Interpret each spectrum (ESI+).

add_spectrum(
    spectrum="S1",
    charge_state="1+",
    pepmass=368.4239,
    msms=[(57.071, 231, "C4H9+"), (58.067, 155), (60.081, 1000, "C3H10N+"), (68.966, 60), (131.126, 31), (171.117, 123), (189.070, 116), (249.125, 17), (290.110, 70)]
)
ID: [M]+ of C25H54N; probably docosyl(trimethyl)azanium, CCCCCCCCCCCCCCCCCCCCCC[N+](C)(C)C or a near isomer. Class: Organonitrogen compounds. Estimated probability 0.75. RT 8.8 min.
Structure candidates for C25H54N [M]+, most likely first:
docosyl(trimethyl)azanium, CCCCCCCCCCCCCCCCCCCCCC[N+](C)(C)C: 75%
something else: 25%

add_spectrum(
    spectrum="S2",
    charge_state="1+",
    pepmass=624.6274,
    msms=[(57.034, 232, "C3H5O+"), (57.071, 1000, "C4H9+"), (69.070, 279, "C5H9+"), (70.064, 238), (89.060, 429), (100.046, 153), (102.090, 395), (106.085, 494, "C4H12NO2+"), (151.037, 161), (152.060, 151), (187.088, 89), (311.294, 375, "C20H39O2+"), (312.295, 224), (358.367, 274, "C22H48NO2+")]
)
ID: Tentative composition C40H82NO3+. Estimated probability 0.69. RT 8.5 min.
Structure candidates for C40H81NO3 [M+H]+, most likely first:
2-[2-hydroxyethyl(octadecyl)amino]ethyl octadecanoate, CCCCCCCCCCCCCCCCCCN(CCO)CCOC(=O)CCCCCCCCCCCCCCCCC: 40%
something else: 60%

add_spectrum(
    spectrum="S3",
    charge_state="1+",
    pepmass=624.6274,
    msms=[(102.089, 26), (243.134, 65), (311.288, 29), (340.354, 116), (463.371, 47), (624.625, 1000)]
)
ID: Tentative composition C40H82NO3+. RT 8.9 min.

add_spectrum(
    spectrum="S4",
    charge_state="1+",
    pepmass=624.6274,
    msms=[(57.070, 570, "C4H9+"), (59.048, 349, "C3H7O+"), (70.065, 1000, "C4H8N+"), (71.086, 413, "C5H11+"), (84.081, 368, "C5H10N+"), (88.076, 581, "C4H10NO+"), (91.054, 514, "C7H7+"), (102.091, 351, "C5H12NO+"), (109.102, 168, "C8H13+"), (111.115, 187), (311.295, 299, "C20H39O2+"), (312.294, 629), (340.354, 309), (358.360, 185)]
)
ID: Tentative composition C40H82NO3+. Estimated probability 0.53. RT 8.8 min.
Structure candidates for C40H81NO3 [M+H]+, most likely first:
2-[2-hydroxyethyl(octadecyl)amino]ethyl octadecanoate, CCCCCCCCCCCCCCCCCCN(CCO)CCOC(=O)CCCCCCCCCCCCCCCCC: 30%
something else: 70%

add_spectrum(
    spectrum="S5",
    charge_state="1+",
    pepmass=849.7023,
    msms=[(184.073, 1000, "C5H15NO4P+"), (185.081, 124, "C9H13O4+"), (201.146, 32), (411.219, 14), (621.218, 68), (651.528, 22), (666.614, 11), (667.566, 12), (678.031, 67), (695.097, 39), (793.916, 10), (794.601, 21), (849.704, 618, "C47H98N2O8P+ precursor")]
)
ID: Tentative composition C47H98N2O8P+. Estimated probability 0.65. RT 8.7 min.

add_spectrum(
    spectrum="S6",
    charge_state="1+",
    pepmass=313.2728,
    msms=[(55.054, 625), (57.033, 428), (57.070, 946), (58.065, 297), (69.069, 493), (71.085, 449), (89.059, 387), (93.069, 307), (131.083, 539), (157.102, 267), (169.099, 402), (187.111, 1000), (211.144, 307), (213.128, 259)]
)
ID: Tentative composition C19H37O3+. RT 8.6 min.

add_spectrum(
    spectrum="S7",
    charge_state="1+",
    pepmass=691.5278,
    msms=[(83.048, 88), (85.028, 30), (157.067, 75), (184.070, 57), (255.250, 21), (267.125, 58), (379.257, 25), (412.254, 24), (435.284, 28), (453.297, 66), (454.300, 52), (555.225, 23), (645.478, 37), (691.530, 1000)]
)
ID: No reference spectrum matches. Formula: undetermined. Fragments with one fitting formula: 85.028 C4H5O2+. RT 8.6 min.

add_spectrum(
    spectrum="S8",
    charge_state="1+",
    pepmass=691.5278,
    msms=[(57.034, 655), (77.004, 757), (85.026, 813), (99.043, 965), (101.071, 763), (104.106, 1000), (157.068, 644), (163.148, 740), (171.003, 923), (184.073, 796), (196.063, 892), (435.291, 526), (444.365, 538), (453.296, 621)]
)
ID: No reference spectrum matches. Formula: undetermined. Fragments with one fitting formula: 163.148 C12H19+, 104.106 C5H14NO+, 101.071 C4H9N2O+, 57.034 C3H5O+. Possible markers: 104.106 (choline). RT 8.6 min.

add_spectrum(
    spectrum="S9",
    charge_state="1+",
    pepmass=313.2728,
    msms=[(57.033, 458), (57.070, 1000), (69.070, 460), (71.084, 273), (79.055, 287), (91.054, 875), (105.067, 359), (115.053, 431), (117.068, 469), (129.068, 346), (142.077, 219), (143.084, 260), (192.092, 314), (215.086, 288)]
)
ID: Tentative composition C19H37O3+. RT 8.6 min.

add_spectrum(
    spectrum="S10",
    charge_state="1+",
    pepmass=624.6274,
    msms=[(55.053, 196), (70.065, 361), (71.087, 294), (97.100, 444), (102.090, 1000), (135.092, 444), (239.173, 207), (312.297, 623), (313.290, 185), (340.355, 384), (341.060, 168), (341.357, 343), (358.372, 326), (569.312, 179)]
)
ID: Tentative composition C40H82NO3+. Much of the strong signal is not assigned to this ion. RT 8.6 min.

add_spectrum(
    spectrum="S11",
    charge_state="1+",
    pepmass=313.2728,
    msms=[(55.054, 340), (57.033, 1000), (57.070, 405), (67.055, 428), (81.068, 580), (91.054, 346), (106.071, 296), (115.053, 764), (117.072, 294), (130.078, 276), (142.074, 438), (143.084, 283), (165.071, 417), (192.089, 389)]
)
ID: Ion formula C19H37O3+; adduct and structure open. RT 8.6 min.

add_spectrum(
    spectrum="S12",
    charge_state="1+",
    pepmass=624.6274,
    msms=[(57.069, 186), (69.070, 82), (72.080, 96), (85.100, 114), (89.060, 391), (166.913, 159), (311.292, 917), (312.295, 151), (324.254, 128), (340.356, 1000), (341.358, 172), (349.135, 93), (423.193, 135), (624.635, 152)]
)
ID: Ion formula C40H82NO3+; adduct and structure open. A better scan would help confirm this. RT 8.5 min.

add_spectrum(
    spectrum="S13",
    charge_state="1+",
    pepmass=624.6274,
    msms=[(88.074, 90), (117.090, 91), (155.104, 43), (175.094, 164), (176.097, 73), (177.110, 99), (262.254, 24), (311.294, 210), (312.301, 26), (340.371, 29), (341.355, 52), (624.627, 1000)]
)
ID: Tentative composition C40H82NO3+. RT 8.5 min.

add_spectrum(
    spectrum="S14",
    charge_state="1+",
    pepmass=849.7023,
    msms=[(86.096, 86, "C5H12N+"), (184.072, 1000, "C5H15NO4P+"), (185.074, 79), (556.538, 99), (649.490, 42, "C34H70N2O7P+"), (713.490, 94), (738.833, 92), (849.706, 564, "C47H98N2O8P+ precursor")]
)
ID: Tentative composition C47H98N2O8P+. Estimated probability 0.71. RT 8.8 min.

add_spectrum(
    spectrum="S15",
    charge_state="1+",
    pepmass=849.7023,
    msms=[(174.126, 12), (184.073, 1000, "C5H15NO4P+"), (184.860, 21), (185.075, 24), (295.163, 22), (335.147, 29), (372.250, 49, "C16H39NO6P+"), (522.847, 92), (567.371, 52), (649.410, 32), (739.349, 53), (788.968, 34), (810.282, 20), (849.704, 430, "C47H98N2O8P+ precursor")]
)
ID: Probably PC 39:0, C47H94NO8P, as [M+NH4]+. Estimated probability 0.74. RT 8.6 min.

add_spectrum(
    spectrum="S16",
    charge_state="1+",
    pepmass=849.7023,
    msms=[(184.072, 1000, "C5H15NO4P+"), (185.074, 118), (549.403, 50, "C28H58N2O6P+"), (591.492, 46), (665.546, 88, "C37H78O7P+"), (777.912, 19), (783.456, 60), (844.415, 24), (849.700, 342, "C47H98N2O8P+ precursor")]
)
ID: Ion formula C47H98N2O8P+; adduct and structure open. Class: Glycerophospholipids. A better scan would help confirm this. Estimated probability 0.96. RT 8.5 min.

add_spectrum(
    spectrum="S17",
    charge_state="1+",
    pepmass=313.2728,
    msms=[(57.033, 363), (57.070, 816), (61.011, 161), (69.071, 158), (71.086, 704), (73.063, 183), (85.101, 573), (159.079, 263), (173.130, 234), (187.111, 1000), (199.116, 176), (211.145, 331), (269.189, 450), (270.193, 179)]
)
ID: Ion formula C19H37O3+; adduct and structure open. RT 8.7 min.

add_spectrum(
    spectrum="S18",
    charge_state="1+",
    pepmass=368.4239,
    msms=[(55.054, 107, "C4H7+"), (57.070, 325, "C4H9+"), (58.065, 277, "C3H8N+"), (60.081, 1000, "C3H10N+"), (73.027, 182), (129.069, 94), (162.018, 27), (225.086, 33)]
)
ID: Tentatively docosyl(trimethyl)azanium, CCCCCCCCCCCCCCCCCCCCCC[N+](C)(C)C or a related isomer (C25H54N, [M]+). Class: Organonitrogen compounds. Estimated probability 0.68. RT 8.8 min.
Structure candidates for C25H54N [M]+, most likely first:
docosyl(trimethyl)azanium, CCCCCCCCCCCCCCCCCCCCCC[N+](C)(C)C: 68%
something else: 32%

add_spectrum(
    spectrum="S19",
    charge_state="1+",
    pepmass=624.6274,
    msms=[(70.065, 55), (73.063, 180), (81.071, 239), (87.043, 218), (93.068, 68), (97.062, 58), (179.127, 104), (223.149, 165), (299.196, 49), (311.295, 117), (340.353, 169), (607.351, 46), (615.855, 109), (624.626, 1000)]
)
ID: Ion formula C40H82NO3+; adduct and structure open. A better scan would help confirm this. RT 8.7 min.

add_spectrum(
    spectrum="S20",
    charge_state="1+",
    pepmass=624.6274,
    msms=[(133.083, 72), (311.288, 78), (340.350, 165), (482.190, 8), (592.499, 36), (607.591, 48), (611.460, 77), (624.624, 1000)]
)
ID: Tentative composition C40H82NO3+. RT 8.7 min.

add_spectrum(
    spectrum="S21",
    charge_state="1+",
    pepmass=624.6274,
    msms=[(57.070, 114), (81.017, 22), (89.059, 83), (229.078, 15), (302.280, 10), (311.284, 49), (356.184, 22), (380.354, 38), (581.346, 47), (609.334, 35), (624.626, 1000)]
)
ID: Ion formula C40H82NO3+; adduct and structure open. A better scan would help confirm this. RT 8.8 min.

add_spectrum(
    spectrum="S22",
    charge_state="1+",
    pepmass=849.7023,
    msms=[(184.073, 1000, "C5H15NO4P+"), (185.073, 145), (532.423, 11), (592.499, 22), (700.500, 27), (777.378, 69), (792.564, 47), (794.895, 61), (834.370, 31), (835.580, 20), (844.108, 135), (849.700, 436, "C47H98N2O8P+ precursor")]
)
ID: Ion formula C47H98N2O8P+; adduct and structure open. A better scan would help confirm this. Estimated probability 0.96. RT 8.5 min.

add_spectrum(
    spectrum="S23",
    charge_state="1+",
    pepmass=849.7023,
    msms=[(117.090, 95, "C6H13O2+"), (184.073, 1000, "C5H15NO4P+"), (184.218, 23), (185.074, 85), (371.100, 19), (441.982, 58), (652.954, 12), (762.537, 17), (849.700, 562, "C47H98N2O8P+ precursor")]
)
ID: A weak lead: PC 39:0, C47H94NO8P, [M+NH4]+. Estimated probability 0.64. RT 8.8 min.

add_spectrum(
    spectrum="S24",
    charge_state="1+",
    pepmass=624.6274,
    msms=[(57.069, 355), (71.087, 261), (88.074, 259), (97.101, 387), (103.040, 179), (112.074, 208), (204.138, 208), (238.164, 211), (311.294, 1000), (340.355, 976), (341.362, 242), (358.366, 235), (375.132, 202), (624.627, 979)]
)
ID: Tentative composition C40H82NO3+. RT 8.7 min.

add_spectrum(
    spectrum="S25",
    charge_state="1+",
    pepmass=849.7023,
    msms=[(104.105, 54), (184.072, 1000, "C5H15NO4P+"), (185.073, 11), (282.275, 56), (304.162, 10), (306.129, 10), (315.102, 97), (359.263, 81), (580.817, 16), (849.703, 548, "C47H98N2O8P+ precursor")]
)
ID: Ion formula C47H98N2O8P+; adduct and structure open. Class: Glycerophospholipids. A better scan would help confirm this. Estimated probability 0.95. RT 8.9 min.

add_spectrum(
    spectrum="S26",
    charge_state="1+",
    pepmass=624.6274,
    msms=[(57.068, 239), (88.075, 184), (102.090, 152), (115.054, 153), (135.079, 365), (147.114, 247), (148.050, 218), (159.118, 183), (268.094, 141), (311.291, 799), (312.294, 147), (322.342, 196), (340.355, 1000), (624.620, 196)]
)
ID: Tentative composition C40H82NO3+. RT 8.6 min.

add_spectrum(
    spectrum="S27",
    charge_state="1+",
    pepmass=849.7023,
    msms=[(125.000, 153, "C2H6O4P+"), (184.073, 1000, "C5H15NO4P+"), (185.078, 137), (234.067, 59), (387.272, 74), (507.833, 105), (593.294, 68), (673.442, 80), (793.485, 102), (832.602, 114), (833.535, 114), (841.350, 46), (844.324, 70), (849.703, 753, "C47H98N2O8P+ precursor")]
)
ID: Probably PC 39:0, C47H94NO8P, as [M+NH4]+. Estimated probability 0.74. RT 8.5 min.

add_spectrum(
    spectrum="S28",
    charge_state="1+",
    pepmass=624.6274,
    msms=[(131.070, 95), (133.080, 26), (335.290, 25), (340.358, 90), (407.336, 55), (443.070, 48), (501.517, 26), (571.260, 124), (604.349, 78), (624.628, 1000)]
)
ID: Ion formula C40H82NO3+; adduct and structure open. A better scan would help confirm this. RT 8.8 min.

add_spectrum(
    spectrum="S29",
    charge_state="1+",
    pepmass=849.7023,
    msms=[(114.103, 93), (133.084, 43), (160.043, 24), (166.059, 46), (175.094, 33), (184.072, 1000, "C5H15NO4P+"), (277.189, 22), (286.280, 23), (591.501, 21), (677.367, 74), (701.393, 22), (713.943, 89), (765.454, 32), (849.703, 430, "C47H98N2O8P+ precursor")]
)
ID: A weak lead: PC 39:0, C47H94NO8P, [M+NH4]+. Estimated probability 0.53. RT 8.7 min.

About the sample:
Species: Tolypocladium inflatum
MS platform: 6545 Q-TOF LC/MS
Preparation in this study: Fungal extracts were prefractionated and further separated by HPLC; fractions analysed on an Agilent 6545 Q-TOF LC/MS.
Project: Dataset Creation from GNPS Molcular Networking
Tags: fungi, peptaibols, peptaibiotics, tolypocladamide
